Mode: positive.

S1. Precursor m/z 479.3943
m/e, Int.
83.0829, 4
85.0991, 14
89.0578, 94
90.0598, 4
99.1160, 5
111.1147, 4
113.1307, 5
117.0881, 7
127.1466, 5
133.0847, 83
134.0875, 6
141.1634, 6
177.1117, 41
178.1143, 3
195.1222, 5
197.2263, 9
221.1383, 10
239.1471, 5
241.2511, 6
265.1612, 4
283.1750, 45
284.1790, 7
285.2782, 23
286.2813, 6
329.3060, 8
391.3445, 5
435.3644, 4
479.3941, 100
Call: Tentative composition C26H55O7+. This scan alone may not settle the call. Observed at 7.1 min.

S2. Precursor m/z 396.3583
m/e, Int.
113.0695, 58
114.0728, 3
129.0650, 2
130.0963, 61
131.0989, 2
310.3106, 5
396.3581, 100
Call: Tentative composition C23H46N3O2+. This scan alone may not settle the call. Observed at 7.1 min.

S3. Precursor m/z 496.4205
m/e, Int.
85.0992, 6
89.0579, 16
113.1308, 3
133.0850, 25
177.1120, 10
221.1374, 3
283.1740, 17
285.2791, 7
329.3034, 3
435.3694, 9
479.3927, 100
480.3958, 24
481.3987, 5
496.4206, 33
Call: Tentative composition C26H58NO7+. This scan alone may not settle the call. Observed at 7.1 min.
Peak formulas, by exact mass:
- 496.4206 C26H58NO7+ precursor
- 479.3927 C26H55O7+ (loss of NH3)
- 435.3694 C24H51O6+ (loss of C2H7NO)
- 283.1740 C12H27O7+
Ranked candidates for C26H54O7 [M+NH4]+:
- 3,6,9,12,15,18-Hexaoxadotriacontan-1-ol, CCCCCCCCCCCCCCOCCOCCOCCOCCOCCOCCO 24%
- other 76%

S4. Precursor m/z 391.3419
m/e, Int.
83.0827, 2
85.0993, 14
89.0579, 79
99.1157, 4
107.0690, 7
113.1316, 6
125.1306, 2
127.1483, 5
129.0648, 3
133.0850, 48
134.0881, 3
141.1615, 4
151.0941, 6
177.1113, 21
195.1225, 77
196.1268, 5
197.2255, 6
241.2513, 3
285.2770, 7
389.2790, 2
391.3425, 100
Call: C22H47O5+; most likely C22H46O5 as [M+H]+. No structure assigned. This scan alone may not settle the call. Observed at 7.2 min.
Peak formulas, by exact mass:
- 391.3425 C22H47O5+ precursor
- 197.2255 C14H29+
- 195.1225 C8H19O5+
- 127.1483 C9H19+
- 113.1316 C8H17+
Ranked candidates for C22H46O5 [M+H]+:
- 2-[2-[2-(2-tetradecoxyethoxy)ethoxy]ethoxy]ethanol, CCCCCCCCCCCCCCOCCOCCOCCOCCO 27%
- 2-[2-[2-(2-tetradecan-6-yloxyethoxy)ethoxy]ethoxy]ethanol, CCCCCCCCC(CCCCC)OCCOCCOCCOCCO 5%
- 1-[2-[2-[2-(2-hexoxyethoxy)ethoxy]ethoxy]ethoxy]octane, CCCCCCCCOCCOCCOCCOCCOCCCCCC 5%
- 1-[2-[2-[2-(2-heptoxyethoxy)ethoxy]ethoxy]ethoxy]heptane, CCCCCCCOCCOCCOCCOCCOCCCCCCC 4%
- 2-[2-[2-(2-tetradecan-4-yloxyethoxy)ethoxy]ethoxy]ethanol, CCCCCCCCCCC(CCC)OCCOCCOCCOCCO 3%
- other 56%

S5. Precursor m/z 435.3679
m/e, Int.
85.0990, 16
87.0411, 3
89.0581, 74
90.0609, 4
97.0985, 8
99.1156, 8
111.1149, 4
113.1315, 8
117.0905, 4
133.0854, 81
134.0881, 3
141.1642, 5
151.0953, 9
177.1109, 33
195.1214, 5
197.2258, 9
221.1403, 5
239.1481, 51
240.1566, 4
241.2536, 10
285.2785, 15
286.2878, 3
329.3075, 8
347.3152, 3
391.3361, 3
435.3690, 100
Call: C24H51O6+; most likely C24H50O6 as [M+H]+. No structure assigned. This scan alone may not settle the call. Observed at 7.2 min.
Peak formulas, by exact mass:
- 435.3690 C24H51O6+ precursor
- 285.2785 C18H37O2+
- 239.1481 C10H23O6+
- 197.2258 C14H29+
- 141.1642 C10H21+
- 117.0905 C6H13O2+
- 113.1315 C8H17+
Ranked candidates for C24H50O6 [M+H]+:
- CCCCCCCCCCCCCCOCCOCCOCCOCCOCCO 31%
- CCCCCCCCOCCOCCOCCOCCOCCOCCCCCC 14%
- other 55%

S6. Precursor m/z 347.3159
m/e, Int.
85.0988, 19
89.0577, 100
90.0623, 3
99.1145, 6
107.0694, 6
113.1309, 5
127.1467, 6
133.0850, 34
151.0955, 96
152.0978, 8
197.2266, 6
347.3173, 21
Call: C20H43O4+; most likely C20H42O4 as [M+H]+. No structure assigned. This scan alone may not settle the call. Observed at 7.2 min.
Peak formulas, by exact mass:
- 347.3173 C20H43O4+ precursor
- 197.2266 C14H29+
- 151.0955 C6H15O4+
- 107.0694 C4H11O3+
Ranked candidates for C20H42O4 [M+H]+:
- 2-[2-(2-tetradecoxyethoxy)ethoxy]ethanol, CCCCCCCCCCCCCCOCCOCCOCCO 35%
- 2-[2-(2-tetradecan-5-yloxyethoxy)ethoxy]ethanol, CCCCCCCCCC(CCCC)OCCOCCOCCO 3%
- other 62%

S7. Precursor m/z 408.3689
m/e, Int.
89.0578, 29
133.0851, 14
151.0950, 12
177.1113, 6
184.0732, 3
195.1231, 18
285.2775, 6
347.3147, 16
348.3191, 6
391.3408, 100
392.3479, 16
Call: Tentatively 2-[2-[2-(2-tetradecoxyethoxy)ethoxy]ethoxy]ethanol, CCCCCCCCCCCCCCOCCOCCOCCOCCO or a related isomer (C22H46O5, [M+NH4]+). Observed at 7.2 min.
Peak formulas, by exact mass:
- 391.3408 C22H47O5+ (loss of NH3)
- 347.3147 C20H43O4+ (loss of C2H7NO)
- 195.1231 C8H19O5+
Ranked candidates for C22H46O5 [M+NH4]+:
- 2-[2-[2-(2-tetradecoxyethoxy)ethoxy]ethoxy]ethanol, CCCCCCCCCCCCCCOCCOCCOCCOCCO 62%
- other 38%

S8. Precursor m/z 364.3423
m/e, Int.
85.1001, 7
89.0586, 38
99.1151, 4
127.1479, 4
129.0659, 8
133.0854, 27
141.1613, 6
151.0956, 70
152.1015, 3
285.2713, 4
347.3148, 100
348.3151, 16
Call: Tentative composition C20H46NO4+. This ion alone may not settle the call. Observed at 7.2 min.
Peak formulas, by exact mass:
- 347.3148 C20H43O4+ (loss of NH3)
- 151.0956 C6H15O4+
- 127.1479 C9H19+

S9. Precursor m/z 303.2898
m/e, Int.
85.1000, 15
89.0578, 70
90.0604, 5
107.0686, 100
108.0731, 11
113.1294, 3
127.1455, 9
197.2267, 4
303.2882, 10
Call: Tentative composition C18H39O3+. This scan alone may not settle the call. Much of the strong signal is not assigned to this ion. Observed at 7.2 min.

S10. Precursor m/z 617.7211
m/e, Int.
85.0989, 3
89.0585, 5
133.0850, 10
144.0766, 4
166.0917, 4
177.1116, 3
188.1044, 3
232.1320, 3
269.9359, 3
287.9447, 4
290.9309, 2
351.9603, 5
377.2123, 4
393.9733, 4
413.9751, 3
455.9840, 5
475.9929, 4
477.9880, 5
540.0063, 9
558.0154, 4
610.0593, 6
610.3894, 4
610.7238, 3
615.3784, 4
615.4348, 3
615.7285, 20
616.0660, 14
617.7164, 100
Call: Likely inorganic or metal-containing ion. This scan alone may not settle the call. Observed at 7.2 min.

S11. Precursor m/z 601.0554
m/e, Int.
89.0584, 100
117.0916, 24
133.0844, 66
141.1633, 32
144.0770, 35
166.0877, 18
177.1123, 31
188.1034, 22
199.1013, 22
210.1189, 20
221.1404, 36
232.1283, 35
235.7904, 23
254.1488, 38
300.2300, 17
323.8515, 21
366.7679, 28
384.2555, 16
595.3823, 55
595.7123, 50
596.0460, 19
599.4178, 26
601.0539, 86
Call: Small ions: 141.1633 C10H21+, 117.0916 C6H13O2+. No confident formula. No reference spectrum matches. Observed at 7.2 min.

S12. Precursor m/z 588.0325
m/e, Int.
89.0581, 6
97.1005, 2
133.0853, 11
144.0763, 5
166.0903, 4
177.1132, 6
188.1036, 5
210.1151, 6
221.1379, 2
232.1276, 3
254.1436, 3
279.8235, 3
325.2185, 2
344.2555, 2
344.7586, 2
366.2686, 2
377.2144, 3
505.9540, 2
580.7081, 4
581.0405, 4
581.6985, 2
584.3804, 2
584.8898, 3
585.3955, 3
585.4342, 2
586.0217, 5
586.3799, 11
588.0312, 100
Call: Small ions: 144.0763 C5H10N3O2+, 97.1005 C7H13+. No confident formula. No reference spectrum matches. Observed at 7.3 min.

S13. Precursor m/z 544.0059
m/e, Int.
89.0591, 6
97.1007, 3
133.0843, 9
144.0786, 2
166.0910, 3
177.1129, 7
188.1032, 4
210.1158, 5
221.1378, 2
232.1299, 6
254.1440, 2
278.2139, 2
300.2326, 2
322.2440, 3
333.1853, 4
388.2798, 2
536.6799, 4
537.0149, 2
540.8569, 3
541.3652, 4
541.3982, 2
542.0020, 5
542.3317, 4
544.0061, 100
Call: Small ions: 97.1007 C7H13+, 89.0591 C4H9O2+. No confident formula. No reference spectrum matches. Observed at 7.3 min.

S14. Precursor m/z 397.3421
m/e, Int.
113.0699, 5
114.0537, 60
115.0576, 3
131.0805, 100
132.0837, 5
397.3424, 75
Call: Tentative composition C26H46NaO+. May be an in-source fragment. Much of the strong signal is not assigned to this ion. Observed at 7.3 min.

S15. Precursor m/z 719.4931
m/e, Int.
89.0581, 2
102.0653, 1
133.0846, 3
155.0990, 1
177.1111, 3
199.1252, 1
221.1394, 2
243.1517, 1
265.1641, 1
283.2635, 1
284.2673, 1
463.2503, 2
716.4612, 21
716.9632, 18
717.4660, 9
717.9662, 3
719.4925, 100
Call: Tentative composition C36H72NaO12+. Observed at 7.3 min.

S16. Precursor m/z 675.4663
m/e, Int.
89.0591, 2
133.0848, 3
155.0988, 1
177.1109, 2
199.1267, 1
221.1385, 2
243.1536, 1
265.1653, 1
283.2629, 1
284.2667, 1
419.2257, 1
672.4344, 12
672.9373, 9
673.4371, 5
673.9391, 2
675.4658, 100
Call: Tentative composition C34H68NaO11+. Observed at 7.4 min.

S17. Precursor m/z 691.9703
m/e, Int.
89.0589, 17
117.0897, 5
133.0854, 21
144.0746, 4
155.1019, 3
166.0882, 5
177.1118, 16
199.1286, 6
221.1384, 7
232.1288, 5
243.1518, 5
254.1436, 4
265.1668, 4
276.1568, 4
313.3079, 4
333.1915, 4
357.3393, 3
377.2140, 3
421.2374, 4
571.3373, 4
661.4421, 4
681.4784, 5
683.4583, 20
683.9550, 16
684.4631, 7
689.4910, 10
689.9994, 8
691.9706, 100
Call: Small ions: 89.0589 C4H9O2+. No confident formula. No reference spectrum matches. Observed at 7.4 min.

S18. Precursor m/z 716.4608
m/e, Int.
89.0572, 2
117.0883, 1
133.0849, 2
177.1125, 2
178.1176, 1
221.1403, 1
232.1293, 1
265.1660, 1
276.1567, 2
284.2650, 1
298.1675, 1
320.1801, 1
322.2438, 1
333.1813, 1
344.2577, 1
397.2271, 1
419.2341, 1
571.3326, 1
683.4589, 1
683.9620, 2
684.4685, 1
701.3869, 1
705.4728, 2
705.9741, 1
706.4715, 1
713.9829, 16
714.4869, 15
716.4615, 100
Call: Tentative composition C34H70NO12S+. This scan alone may not settle the call. Observed at 7.4 min.

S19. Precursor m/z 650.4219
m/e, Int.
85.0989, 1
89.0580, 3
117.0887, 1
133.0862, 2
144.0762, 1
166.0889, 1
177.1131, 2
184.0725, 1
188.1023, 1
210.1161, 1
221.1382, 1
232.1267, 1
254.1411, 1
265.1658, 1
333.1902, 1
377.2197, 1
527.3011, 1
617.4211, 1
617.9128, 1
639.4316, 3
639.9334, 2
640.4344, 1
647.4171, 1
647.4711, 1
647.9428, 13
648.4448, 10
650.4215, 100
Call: Small ions: 144.0762 C5H10N3O2+, 133.0862 C6H13O3+. No confident formula. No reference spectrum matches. Observed at 7.4 min.
